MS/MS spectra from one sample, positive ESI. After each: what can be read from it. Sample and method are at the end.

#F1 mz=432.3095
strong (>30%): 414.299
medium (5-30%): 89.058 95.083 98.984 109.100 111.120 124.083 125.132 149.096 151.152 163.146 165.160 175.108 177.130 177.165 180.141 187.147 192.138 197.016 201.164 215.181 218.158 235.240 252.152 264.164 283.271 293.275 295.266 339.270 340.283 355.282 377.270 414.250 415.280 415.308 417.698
Ion formula probably C26H42NO4+. (p = 0.83). RT 7.4 min.

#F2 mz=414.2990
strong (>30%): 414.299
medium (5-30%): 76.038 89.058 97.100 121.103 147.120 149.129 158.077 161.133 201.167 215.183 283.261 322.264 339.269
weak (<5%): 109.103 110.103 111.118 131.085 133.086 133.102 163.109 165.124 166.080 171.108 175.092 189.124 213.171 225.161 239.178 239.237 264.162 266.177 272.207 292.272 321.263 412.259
Assigned ions: 283.261 C18H35O2+, 97.100 C7H13+. Ion formula C26H40NO3+; adduct and structure open. RT 7.4 min.

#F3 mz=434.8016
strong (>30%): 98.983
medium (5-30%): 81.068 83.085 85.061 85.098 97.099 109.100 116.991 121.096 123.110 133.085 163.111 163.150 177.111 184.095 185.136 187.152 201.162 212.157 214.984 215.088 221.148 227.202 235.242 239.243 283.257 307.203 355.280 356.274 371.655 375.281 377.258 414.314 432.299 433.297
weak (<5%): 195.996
Fragments with one fitting formula: 121.096 C4H13N2O2+, 109.100 C8H13+, 83.085 C6H11+. RT 7.4 min.

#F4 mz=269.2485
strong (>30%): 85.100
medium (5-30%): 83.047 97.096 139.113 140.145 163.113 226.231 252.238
Ion formula C17H33O2+; adduct and structure open. This scan alone may not settle the call. RT 7.5 min.

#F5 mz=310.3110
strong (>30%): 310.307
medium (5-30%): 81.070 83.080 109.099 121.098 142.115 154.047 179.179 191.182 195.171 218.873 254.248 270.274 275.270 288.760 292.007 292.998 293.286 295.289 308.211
Ion formula C20H40NO+; adduct and structure open. This scan alone may not settle the call. RT 7.8 min.

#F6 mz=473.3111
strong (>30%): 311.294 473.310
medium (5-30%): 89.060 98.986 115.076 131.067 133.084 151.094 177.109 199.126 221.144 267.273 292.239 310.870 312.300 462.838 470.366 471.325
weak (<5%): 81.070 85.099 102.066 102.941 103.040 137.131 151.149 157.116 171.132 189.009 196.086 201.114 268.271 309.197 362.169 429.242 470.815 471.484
Main product ions: 311.294 C20H39O2+, 137.131 C10H17+, 115.076 C6H11O2+, 89.060 C4H9O2+. Ion formula probably C25H45O8+. (p = 0.59). RT 7.9 min.

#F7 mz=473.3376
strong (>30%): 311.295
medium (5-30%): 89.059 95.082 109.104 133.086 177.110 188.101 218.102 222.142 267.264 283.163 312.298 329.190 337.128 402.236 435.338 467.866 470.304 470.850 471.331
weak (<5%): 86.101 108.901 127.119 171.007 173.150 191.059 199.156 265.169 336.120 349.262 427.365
Ion formula probably C31H46NaO2+. This scan alone may not settle the call. RT 8.0 min.

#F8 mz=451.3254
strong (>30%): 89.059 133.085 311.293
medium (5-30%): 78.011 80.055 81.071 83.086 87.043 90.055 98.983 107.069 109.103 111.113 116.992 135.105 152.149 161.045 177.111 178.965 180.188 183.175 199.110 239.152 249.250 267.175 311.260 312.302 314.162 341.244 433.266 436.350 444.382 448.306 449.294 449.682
Formula candidates: C23H47O8+ (38% of fragment height). Fragments with one fitting formula: 133.085 C6H13O3+, 90.055 C3H8NO2+, 89.059 C4H9O2+. Commonly read as 133.085 (polyethylene glycol unit), 89.059 (polyethylene glycol unit), though other structures fit. RT 8.0 min.

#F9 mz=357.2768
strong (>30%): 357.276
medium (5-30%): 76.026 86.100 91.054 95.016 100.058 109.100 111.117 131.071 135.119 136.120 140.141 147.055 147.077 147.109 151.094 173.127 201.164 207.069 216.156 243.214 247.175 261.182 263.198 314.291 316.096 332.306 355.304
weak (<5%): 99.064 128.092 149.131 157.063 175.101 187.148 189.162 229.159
Ion formula probably C24H37O2+. This scan alone may not settle the call. RT 8.0 min.

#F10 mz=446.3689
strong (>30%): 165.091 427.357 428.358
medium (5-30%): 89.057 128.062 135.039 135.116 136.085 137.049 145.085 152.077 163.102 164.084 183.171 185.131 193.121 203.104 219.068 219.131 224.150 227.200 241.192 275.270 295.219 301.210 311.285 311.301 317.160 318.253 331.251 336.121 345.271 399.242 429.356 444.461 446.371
Fragments with one fitting formula: 165.091 C10H13O2+, 135.116 C10H15+. RT 8.1 min.

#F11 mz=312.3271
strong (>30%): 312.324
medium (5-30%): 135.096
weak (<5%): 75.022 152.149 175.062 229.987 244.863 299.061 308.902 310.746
Ion formula probably C20H42NO+. This scan alone may not settle the call. RT 8.3 min.

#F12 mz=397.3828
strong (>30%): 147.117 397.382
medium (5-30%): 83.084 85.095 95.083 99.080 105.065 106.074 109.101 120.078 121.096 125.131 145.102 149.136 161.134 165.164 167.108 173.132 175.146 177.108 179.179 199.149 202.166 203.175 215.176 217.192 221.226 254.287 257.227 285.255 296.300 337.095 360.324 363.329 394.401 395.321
Peaks explained: 285.255 C21H33+, 147.117 C11H15+, 109.101 C8H13+. Ion formula C29H49+; adduct and structure open. RT 8.3 min.

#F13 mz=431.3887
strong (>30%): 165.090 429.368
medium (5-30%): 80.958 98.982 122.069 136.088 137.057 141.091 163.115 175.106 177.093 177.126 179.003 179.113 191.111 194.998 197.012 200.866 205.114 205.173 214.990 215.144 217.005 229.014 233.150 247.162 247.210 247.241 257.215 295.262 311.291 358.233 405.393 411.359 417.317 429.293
Fragment formulas: 247.241 C18H31+, 177.126 C12H17O+, 165.090 C10H13O2+, 141.091 C8H13O2+. Ion formula C29H51O2+; adduct and structure open. RT 8.3 min.

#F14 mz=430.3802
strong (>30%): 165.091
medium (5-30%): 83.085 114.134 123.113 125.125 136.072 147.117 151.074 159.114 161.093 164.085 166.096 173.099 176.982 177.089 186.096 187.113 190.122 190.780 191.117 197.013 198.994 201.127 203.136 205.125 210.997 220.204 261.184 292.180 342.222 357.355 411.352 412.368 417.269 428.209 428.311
Losses from the precursor: H2O to 412.368. Fragments with one fitting formula: 83.085 C6H11+. RT 8.3 min.

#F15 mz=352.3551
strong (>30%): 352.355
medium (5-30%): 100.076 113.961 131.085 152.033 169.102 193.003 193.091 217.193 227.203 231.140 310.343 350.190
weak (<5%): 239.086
Ion formula probably C23H46NO+. This scan alone may not settle the call. RT 8.5 min.

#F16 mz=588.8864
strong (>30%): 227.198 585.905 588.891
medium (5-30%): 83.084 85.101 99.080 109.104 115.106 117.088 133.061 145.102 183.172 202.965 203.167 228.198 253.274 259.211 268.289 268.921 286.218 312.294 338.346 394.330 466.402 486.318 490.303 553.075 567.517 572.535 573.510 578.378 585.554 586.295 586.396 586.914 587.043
Fragments with one fitting formula: 99.080 C6H11O+, 85.101 C6H13+. RT 8.7 min.

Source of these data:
Species: Homo sapiens
Acquired on: maXis impact HD
Preparation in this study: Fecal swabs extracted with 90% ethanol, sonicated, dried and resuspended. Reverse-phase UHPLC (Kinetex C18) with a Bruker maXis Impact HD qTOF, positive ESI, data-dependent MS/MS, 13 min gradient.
Extract: 90% ethanol-water
Method: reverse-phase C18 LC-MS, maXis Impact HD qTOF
Material: stool (fecal swab)
Project: American Gut Phase 1 - Metabolomics
